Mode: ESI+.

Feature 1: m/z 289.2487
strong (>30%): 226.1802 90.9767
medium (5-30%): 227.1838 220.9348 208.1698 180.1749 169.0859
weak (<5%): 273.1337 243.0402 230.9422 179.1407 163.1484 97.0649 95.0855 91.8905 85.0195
Best ion formula, uncertain: C15H33N2O3+. Possibly formed in the source. Retention time: 231 s.
Assigned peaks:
95.0855 C7H11+
97.0649 C6H9O+
163.1484 C12H19+
180.1749 C12H22N+
208.1698 C13H22NO+ loss of C2H11NO2
226.1802 C13H24NO2+ loss of C2H9NO

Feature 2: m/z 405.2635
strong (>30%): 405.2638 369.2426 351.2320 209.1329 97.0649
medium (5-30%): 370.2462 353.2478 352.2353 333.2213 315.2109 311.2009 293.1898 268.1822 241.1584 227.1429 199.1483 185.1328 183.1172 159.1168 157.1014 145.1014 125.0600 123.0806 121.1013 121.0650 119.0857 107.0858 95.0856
Tentatively 7alpha,12alpha-dihydroxy-3-oxochol-4-en-24-oate, CC(CCC(=O)O)C1CCC2C3C(O)CC4=CC(=O)CCC4(C)C3CC(O)C12C or a related isomer (C24H36O5, [M+H]+). Retention time: 233 s.
Assigned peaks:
95.0856 C7H11+
97.0649 C6H9O+
107.0858 C8H11+
119.0857 C9H11+
121.0650 C8H9O+
121.1013 C9H13+
123.0806 C8H11O+
125.0600 C7H9O2+
145.1014 C11H13+
157.1014 C12H13+
159.1168 C12H15+
183.1172 C14H15+
185.1328 C14H17+
199.1483 C15H19+
209.1329 C16H17+
227.1429 C16H19O+
241.1584 C17H21O+
268.1822 C19H24O+•
293.1898 C21H25O+
311.2009 C21H27O2+ loss of C3H10O3
315.2109 C24H27+ loss of H10O5
333.2213 C24H29O+ loss of H8O4
351.2320 C24H31O2+ loss of 3 H2O
369.2426 C24H33O3+ loss of 2 H2O
405.2638 precursor
Ranked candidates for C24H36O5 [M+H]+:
0.36 7alpha,12alpha-dihydroxy-3-oxochol-4-en-24-oate, CC(CCC(=O)O)C1CCC2C3C(O)CC4=CC(=O)CCC4(C)C3CC(O)C12C
0.12 3alpha,12alpha-Dihydroxy-6-oxo-5beta-chol-7-en-24-oic Acid, CC(CCC(=O)O)C1CCC2C3=CC(=O)C4CC(O)CCC4(C)C3CC(O)C21C
0.52 none of these

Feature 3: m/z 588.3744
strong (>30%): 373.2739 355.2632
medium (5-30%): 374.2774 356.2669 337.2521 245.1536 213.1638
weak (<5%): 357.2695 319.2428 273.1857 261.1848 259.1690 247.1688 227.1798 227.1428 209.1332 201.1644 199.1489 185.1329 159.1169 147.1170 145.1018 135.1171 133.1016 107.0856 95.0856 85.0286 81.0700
Likely formula C30H50O10 ([M+NH4]+, ion C30H54NO10+). Some main peaks are unassigned, so the spectrum may be mixed. Retention time: 233 s.

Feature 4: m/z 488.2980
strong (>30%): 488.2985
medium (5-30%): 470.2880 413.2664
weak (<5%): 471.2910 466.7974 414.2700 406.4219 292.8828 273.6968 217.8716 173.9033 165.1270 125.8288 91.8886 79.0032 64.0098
Tentatively glycocholic acid, CC(CCC(=O)NCC(=O)O)C1CCC2C3C(O)CC4CC(O)CCC4(C)C3CC(O)C12C or a related isomer (C26H43NO6, [M+Na]+). A better scan would help confirm this. Retention time: 234 s.
Assigned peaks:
79.0032 CH3O4+
165.1270 C11H17O+
413.2664 C24H38NaO4+ loss of C2H5NO2
470.2880 C26H41NNaO5+ loss of H2O
488.2985 precursor
Ranked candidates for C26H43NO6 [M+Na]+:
0.21 glycocholic acid, CC(CCC(=O)NCC(=O)O)C1CCC2C3C(O)CC4CC(O)CCC4(C)C3CC(O)C12C
0.04 CC(CCC(=O)NCC(=O)O)C1CCC2C3CC(O)C4CC(O)CCC4(C)C3CC(O)C12C
0.04 CC(CCC(=O)O)C1CCC2C3C(O)CC4CC(OC(=O)CN)CCC4(C)C3CC(O)C12C
0.03 glycohyocholic acid, CC(CCC(=O)NCC(=O)O)C1CCC2C3C(O)C(O)C4CC(O)CCC4(C)C3CCC12C
0.68 none of these

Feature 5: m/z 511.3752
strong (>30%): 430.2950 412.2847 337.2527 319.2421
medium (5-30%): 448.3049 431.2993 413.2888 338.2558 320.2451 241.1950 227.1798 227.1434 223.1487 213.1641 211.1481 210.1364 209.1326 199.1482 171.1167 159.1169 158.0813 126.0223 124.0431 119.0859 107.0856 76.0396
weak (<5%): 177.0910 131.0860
Likely formula C28H47NO6 ([M+NH4]+, ion C28H51N2O6+). Retention time: 234 s.
Assigned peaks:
76.0396 C2H6NO2+
107.0856 C8H11+
119.0859 C9H11+
131.0860 C10H11+
158.0813 C7H12NO3+
159.1169 C12H15+
171.1167 C13H15+
177.0910 C11H13O2+
199.1482 C15H19+
209.1326 C16H17+
211.1481 C16H19+
213.1641 C16H21+
223.1487 C17H19+
227.1434 C16H19O+
227.1798 C17H23+
241.1950 C18H25+
412.2847 C26H38NO3+ loss of C2H13NO3
430.2950 C26H40NO4+ loss of C2H11NO2
448.3049 C26H42NO5+ loss of C2H9NO
Ranked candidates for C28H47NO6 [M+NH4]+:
0.30 CCOC(=O)CNC(=O)CCC(C)C1CCC2C3C(O)CC4CC(O)CCC4(C)C3CC(O)C12C
0.70 none of these

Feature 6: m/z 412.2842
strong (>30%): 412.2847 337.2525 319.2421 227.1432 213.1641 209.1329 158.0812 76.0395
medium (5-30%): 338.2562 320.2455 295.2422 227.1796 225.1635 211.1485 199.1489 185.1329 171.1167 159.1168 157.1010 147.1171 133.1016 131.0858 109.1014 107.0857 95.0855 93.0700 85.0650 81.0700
Likely formula C26H41NO5 ([M+H-2H2O]+, ion C26H38NO3+). Retention time: 234 s.
Assigned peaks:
76.0395 C2H6NO2+
81.0700 C6H9+
85.0650 C5H9O+
93.0700 C7H9+
95.0855 C7H11+
107.0857 C8H11+
109.1014 C8H13+
131.0858 C10H11+
133.1016 C10H13+
147.1171 C11H15+
157.1010 C12H13+
158.0812 C7H12NO3+
159.1168 C12H15+
171.1167 C13H15+
185.1329 C14H17+
199.1489 C15H19+
209.1329 C16H17+
211.1485 C16H19+
213.1641 C16H21+
225.1635 C17H21+
227.1432 C16H19O+
227.1796 C17H23+
295.2422 C22H31+
319.2421 C24H31+ loss of C2H7NO3
337.2525 C24H33O+ loss of C2H5NO2
412.2847 precursor

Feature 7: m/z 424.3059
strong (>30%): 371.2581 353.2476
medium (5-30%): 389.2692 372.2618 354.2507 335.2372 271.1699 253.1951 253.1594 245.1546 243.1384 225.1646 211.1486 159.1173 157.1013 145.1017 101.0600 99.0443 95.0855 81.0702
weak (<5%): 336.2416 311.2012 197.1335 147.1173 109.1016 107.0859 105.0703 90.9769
[M+NH4]+ of C24H38O5; probably 3-Dehydrocholic acid, CC(CCC(=O)O)C1CCC2C3C(O)CC4CC(=O)CCC4(C)C3CC(O)C12C or a near isomer. Likely class: Steroids and steroid derivatives. Retention time: 236 s.
Assigned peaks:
81.0702 C6H9+
95.0855 C7H11+
99.0443 C5H7O2+
101.0600 C5H9O2+
105.0703 C8H9+
107.0859 C8H11+
109.1016 C8H13+
145.1017 C11H13+
147.1173 C11H15+
157.1013 C12H13+
159.1173 C12H15+
197.1335 C15H17+
211.1486 C16H19+
225.1646 C17H21+
311.2012 C21H27O2+
335.2372 C24H31O+ loss of H11NO4
353.2476 C24H33O2+ loss of H9NO3
371.2581 C24H35O3+ loss of 2 H2O + NH3
389.2692 C24H37O4+ loss of H2O + NH3
Ranked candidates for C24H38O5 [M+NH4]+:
0.38 3-Dehydrocholic acid, CC(CCC(=O)O)C1CCC2C3C(O)CC4CC(=O)CCC4(C)C3CC(O)C12C
0.62 none of these

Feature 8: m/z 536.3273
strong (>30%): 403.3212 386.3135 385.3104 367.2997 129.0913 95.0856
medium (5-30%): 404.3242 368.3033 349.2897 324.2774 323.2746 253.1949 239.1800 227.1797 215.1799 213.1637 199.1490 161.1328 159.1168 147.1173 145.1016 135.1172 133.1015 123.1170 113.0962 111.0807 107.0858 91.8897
Best ion formula, uncertain: C26H50NO8S+. Retention time: 238 s.

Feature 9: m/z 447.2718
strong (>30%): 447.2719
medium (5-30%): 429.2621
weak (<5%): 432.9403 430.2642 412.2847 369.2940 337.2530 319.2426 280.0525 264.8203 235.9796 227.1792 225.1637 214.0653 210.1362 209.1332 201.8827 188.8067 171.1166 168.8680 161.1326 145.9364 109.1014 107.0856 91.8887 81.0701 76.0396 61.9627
Best ion formula, uncertain: C24H40NaO6+. Retention time: 238 s.

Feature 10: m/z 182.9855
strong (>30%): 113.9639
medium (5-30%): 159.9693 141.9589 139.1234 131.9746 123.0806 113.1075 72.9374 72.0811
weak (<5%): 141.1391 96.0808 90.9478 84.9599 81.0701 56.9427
Reads as inorganic or metal-containing ion. Retention time: 239 s.

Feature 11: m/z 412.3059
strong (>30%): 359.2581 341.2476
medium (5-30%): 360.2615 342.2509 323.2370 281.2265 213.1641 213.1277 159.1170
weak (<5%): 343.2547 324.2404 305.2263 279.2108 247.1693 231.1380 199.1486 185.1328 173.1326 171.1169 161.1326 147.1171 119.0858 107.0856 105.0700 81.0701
Tentatively Norcholic acid, CC(CC(=O)O)C1CCC2C3C(O)CC4CC(O)CCC4(C)C3CC(O)C12C (C23H38O5, [M+NH4]+). Retention time: 240 s.
Assigned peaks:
159.1170 C12H15+
171.1169 C13H15+
213.1277 C15H17O+
213.1641 C16H21+
281.2265 C21H29+
323.2370 C23H31O+ loss of H11NO4
341.2476 C23H33O2+ loss of H9NO3
359.2581 C23H35O3+ loss of 2 H2O + NH3
Ranked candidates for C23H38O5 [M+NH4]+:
0.53 Norcholic acid, CC(CC(=O)O)C1CCC2C3C(O)CC4CC(O)CCC4(C)C3CC(O)C12C
0.08 CC(CCC(=O)O)C1CCC2C1C(O)CC1C2C(O)CC2CC(O)CCC21C
0.05 CC(CCC(=O)O)C1CCC2C3C(O)CC4CC(O)CCC4C3CC(O)C12C
0.04 Noravicholic acid, CC(CC(=O)O)C1C(O)CC2C3C(O)CC4CC(O)CCC4(C)C3CCC21C
0.04 CC(CCC(=O)O)C1C(O)CC2C1CCC1C2C(O)CC2CC(O)CCC21C
0.26 none of these

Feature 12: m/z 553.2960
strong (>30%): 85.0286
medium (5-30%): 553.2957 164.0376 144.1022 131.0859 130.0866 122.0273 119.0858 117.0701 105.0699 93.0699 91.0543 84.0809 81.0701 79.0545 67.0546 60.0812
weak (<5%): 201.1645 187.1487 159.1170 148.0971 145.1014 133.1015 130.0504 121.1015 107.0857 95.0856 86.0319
By mass alone: 144.1022 C7H14NO2+, 131.0859 C10H11+, 130.0866 C6H12NO2+, 119.0858 C9H11+, 117.0701 C9H9+, 105.0699 C8H9+, 93.0699 C7H9+, 91.0543 C7H7+, 85.0286 C4H5O2+, 84.0809 C5H10N+, 81.0701 C6H9+, 79.0545 C6H7+, 67.0546 C5H7+, 60.0812 C3H10N+. Possible markers: 85.0286 (the acylcarnitine marker). Tentative formulas, best first: C24H45N2O12+ (score 0.18, explains 95%). Retention time: 240 s.

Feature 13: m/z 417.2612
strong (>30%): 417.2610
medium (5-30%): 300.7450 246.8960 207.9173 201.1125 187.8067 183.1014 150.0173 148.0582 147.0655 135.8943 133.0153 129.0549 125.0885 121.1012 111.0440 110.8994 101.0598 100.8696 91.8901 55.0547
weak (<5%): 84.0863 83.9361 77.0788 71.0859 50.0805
Best ion formula, uncertain: C23H38NaO5+. Retention time: 240 s.

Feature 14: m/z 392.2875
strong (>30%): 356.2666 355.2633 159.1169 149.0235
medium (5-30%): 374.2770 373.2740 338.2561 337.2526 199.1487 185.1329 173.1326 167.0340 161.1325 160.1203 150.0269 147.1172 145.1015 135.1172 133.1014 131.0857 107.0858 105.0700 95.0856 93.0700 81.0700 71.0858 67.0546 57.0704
Likely formula C24H38O4 ([M+H]+, ion C24H39O4+). Likely class: Steroids and steroid derivatives. The selected precursor is its M+1 isotope peak. Retention time: 242 s.

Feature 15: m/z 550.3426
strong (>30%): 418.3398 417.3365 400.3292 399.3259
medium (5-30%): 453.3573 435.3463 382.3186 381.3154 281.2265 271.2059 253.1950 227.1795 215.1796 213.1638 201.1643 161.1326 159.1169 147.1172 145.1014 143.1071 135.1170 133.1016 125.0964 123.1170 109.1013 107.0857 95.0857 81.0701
Ion formula C27H52NO8S+; adduct and structure open. Retention time: 243 s.

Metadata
Species: Mus musculus
Instrument: Q Exactive
Material: feces
Study: Mono-Colonized GF Reporter Mice
